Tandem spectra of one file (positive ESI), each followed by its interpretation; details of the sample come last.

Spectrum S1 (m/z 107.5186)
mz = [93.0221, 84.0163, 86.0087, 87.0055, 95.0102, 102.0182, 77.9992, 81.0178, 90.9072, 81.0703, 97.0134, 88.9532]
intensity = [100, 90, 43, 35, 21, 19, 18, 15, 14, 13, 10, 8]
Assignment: Not annotated. tR 833 s.

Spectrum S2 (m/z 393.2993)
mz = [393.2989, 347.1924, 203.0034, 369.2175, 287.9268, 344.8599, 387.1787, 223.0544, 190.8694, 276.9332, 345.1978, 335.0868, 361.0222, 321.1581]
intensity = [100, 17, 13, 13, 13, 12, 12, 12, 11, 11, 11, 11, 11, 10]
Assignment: Ion formula probably C24H41O4+. Much of the strong signal is not assigned to this ion. tR 848 s.

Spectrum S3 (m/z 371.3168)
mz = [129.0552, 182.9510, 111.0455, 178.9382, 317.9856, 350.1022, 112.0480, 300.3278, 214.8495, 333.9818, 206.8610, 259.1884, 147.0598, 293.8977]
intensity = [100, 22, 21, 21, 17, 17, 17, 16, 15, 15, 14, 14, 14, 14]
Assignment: Ion formula probably C22H43O4+. A better scan would help confirm this. Much of the strong signal is not assigned to this ion. tR 854 s.

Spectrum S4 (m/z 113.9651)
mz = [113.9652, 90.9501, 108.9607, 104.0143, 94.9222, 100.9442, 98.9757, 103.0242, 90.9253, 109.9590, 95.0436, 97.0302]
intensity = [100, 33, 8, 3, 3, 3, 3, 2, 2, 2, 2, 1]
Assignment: Reads as inorganic or metal-containing ion. (p = 0.65). tR 858 s.

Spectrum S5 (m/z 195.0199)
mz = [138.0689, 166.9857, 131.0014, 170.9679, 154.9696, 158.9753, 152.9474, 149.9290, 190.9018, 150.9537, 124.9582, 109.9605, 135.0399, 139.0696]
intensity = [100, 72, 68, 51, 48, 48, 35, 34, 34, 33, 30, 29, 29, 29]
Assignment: Reads as inorganic or metal-containing ion. (p = 0.65). tR 859 s.

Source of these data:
Organism: Mus musculus
Acquired on: maXis 4G
Preparation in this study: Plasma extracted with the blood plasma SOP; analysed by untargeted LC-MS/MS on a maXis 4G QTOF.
Sample: group: germ-free mouse
Dataset: Nobel twin study blood plasma
Keywords: blood, serum, twins, NAFLD, Cirrhosis
Accession: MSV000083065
